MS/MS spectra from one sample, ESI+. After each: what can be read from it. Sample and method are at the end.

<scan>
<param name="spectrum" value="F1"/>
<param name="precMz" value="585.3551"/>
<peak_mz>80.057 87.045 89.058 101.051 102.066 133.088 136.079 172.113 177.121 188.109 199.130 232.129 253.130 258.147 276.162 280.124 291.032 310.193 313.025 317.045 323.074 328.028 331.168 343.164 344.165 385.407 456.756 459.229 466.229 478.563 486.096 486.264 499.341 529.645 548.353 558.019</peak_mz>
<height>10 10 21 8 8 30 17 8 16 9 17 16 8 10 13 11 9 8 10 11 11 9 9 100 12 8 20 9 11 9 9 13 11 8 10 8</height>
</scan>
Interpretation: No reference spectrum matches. No formula scored well. By mass alone: 172.113 C12H14N+, 87.045 C4H7O2+. tR 3.8 min.

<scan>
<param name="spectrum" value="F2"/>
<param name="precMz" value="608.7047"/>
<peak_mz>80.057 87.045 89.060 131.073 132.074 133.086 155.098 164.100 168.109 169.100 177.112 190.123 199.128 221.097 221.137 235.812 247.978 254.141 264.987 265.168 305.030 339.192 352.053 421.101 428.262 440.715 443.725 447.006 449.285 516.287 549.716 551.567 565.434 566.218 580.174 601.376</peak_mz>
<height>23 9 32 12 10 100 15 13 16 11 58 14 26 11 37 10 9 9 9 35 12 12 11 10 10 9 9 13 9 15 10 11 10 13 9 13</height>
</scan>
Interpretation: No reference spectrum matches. No formula scored well. By mass alone: 89.060 C4H9O2+, 87.045 C4H7O2+. tR 3.9 min.

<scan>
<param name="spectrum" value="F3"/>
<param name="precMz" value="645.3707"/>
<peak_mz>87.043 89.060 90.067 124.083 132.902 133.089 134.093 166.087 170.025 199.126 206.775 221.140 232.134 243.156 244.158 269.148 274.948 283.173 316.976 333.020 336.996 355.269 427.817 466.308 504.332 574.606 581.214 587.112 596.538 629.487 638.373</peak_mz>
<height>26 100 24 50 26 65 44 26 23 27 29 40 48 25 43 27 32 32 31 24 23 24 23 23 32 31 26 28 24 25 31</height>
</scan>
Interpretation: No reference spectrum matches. No formula scored well. By mass alone: 89.060 C4H9O2+, 87.043 C4H7O2+. tR 3.9 min.

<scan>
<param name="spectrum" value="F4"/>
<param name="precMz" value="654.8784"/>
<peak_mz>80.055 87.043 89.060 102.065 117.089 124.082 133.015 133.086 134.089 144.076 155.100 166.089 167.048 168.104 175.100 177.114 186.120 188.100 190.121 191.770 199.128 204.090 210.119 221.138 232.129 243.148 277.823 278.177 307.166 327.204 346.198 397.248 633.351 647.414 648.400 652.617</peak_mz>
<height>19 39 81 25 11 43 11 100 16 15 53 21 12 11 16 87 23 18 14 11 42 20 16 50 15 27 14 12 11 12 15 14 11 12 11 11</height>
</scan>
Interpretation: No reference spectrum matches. No formula scored well. By mass alone: 144.076 C5H10N3O2+, 102.065 C3H8N3O+, 89.060 C4H9O2+. tR 4.1 min.

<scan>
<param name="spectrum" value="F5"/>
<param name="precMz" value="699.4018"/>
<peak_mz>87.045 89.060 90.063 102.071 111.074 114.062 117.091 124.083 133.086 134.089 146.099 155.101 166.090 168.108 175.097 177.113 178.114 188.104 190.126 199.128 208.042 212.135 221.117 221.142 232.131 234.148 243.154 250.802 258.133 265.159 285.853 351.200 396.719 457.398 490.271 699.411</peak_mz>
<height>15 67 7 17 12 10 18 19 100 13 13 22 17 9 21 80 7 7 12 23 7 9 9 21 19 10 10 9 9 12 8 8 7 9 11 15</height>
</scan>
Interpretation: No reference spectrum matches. No formula scored well. By mass alone: 89.060 C4H9O2+, 87.045 C4H7O2+. tR 4.2 min.

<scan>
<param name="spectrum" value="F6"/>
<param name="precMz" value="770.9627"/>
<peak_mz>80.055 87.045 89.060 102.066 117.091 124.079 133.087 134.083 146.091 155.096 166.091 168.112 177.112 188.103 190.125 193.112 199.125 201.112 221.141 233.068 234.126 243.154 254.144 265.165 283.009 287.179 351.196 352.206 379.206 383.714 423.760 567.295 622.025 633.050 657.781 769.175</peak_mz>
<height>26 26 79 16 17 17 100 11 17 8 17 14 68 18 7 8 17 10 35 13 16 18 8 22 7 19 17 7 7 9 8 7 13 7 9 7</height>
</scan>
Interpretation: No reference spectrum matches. No formula scored well. By mass alone: 146.091 C5H12N3O2+, 89.060 C4H9O2+, 87.045 C4H7O2+. tR 4.2 min.

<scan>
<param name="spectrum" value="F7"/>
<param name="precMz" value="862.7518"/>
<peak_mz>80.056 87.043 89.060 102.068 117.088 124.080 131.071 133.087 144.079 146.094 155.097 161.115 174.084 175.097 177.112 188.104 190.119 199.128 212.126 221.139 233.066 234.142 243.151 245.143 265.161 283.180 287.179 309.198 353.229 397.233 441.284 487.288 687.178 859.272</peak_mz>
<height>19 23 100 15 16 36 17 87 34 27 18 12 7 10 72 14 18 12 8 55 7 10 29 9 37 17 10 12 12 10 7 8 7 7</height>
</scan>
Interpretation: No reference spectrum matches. No formula scored well. By mass alone: 89.060 C4H9O2+, 87.043 C4H7O2+. tR 4.3 min.

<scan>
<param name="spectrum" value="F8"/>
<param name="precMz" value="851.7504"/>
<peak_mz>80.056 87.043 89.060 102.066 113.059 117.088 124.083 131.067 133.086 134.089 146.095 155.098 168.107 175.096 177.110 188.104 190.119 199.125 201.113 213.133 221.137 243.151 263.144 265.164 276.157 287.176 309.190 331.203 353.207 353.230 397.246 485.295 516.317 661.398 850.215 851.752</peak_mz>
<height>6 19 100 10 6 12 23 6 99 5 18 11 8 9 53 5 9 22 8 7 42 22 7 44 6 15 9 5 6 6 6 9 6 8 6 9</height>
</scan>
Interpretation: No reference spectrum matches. No formula scored well. By mass alone: 89.060 C4H9O2+, 87.043 C4H7O2+. tR 4.3 min.

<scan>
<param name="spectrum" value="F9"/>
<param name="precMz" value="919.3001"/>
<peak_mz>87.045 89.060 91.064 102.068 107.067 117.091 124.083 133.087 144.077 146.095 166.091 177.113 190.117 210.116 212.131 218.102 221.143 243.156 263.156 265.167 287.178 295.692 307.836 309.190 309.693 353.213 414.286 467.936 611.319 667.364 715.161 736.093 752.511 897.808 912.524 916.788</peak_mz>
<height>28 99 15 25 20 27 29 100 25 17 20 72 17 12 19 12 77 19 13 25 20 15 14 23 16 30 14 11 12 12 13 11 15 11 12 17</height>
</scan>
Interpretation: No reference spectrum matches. No formula scored well. By mass alone: 133.087 C6H13O3+, 89.060 C4H9O2+, 87.045 C4H7O2+. tR 4.3 min.

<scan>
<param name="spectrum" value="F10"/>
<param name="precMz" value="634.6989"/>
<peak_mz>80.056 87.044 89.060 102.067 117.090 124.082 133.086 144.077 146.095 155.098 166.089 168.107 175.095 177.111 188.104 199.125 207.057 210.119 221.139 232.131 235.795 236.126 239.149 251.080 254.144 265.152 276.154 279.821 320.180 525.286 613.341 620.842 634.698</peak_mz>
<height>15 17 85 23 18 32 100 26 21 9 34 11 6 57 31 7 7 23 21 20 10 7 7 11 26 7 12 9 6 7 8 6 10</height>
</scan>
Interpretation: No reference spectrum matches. No formula scored well. By mass alone: 89.060 C4H9O2+, 87.044 C4H7O2+. tR 4.3 min.

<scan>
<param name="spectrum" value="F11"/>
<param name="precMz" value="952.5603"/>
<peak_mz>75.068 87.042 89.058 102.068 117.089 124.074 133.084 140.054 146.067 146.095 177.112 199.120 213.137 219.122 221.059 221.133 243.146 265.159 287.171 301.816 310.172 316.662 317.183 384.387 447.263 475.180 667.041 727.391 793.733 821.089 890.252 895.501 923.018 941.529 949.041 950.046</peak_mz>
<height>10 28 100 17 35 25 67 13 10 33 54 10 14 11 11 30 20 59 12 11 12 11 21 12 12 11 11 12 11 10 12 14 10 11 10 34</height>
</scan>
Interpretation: Best ion formula, uncertain: C52H83KNO12+. Another ion of the same compound would help confirm this. tR 4.4 min.

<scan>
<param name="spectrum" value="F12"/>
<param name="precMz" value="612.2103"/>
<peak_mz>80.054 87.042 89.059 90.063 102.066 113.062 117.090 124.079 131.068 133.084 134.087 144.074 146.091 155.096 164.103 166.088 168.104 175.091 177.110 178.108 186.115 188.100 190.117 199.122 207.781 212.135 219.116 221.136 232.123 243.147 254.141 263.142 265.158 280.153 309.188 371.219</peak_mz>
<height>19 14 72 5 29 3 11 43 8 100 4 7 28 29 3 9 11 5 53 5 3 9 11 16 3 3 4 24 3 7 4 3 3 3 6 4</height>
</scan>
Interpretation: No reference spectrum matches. No formula scored well. By mass alone: 146.091 C5H12N3O2+, 89.059 C4H9O2+. tR 4.4 min.

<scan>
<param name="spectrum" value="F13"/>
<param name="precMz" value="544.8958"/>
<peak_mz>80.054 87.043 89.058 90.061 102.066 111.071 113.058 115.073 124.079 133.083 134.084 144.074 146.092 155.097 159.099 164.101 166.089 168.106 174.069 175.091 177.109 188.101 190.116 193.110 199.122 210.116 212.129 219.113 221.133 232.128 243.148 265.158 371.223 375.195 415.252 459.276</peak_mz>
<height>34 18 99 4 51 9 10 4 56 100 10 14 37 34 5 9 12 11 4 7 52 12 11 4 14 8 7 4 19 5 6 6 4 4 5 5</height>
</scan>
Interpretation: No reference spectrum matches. No formula scored well. By mass alone: 146.092 C5H12N3O2+, 87.043 C4H7O2+. tR 4.4 min.

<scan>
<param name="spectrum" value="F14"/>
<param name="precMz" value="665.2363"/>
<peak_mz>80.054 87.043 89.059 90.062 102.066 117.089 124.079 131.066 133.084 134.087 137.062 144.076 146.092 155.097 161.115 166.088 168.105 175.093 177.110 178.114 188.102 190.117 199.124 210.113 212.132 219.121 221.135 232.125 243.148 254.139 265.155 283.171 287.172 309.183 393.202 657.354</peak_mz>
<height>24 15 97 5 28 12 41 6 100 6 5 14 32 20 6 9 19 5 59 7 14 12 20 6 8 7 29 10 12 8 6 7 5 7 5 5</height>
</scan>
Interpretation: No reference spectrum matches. No formula scored well. By mass alone: 146.092 C5H12N3O2+, 144.076 C5H10N3O2+, 89.059 C4H9O2+, 87.043 C4H7O2+. tR 4.4 min.

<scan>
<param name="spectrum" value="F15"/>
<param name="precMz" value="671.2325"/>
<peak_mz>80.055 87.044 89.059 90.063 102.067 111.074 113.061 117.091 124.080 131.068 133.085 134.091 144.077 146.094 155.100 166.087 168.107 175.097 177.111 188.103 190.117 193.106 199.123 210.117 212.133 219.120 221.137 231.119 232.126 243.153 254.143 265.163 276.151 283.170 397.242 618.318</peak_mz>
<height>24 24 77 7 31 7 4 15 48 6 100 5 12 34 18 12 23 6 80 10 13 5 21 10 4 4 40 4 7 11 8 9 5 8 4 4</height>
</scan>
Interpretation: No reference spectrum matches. No formula scored well. By mass alone: 89.059 C4H9O2+, 87.044 C4H7O2+. tR 4.4 min.

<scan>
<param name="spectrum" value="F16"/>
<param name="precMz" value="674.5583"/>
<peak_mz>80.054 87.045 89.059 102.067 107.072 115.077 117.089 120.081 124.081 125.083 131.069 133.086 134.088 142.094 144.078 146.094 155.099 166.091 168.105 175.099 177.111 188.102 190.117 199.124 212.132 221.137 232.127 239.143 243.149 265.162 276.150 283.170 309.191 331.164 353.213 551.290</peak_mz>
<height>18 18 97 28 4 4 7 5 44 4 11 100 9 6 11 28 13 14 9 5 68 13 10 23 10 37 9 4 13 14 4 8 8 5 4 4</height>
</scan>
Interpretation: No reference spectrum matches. No formula scored well. By mass alone: 120.081 C8H10N+, 89.059 C4H9O2+, 87.045 C4H7O2+. tR 4.4 min.

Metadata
Sample origin: Homo sapiens
Instrument: impact
Study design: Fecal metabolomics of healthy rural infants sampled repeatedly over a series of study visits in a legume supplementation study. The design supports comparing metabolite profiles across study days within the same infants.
This injection: material: feces; clinical group: healthy; method: C18 reverse phase, ESI positive, Maxis Impact HD; extract: ethanol-water (9:1); time: day 18
Dataset: Malawi Legume Study
Accession: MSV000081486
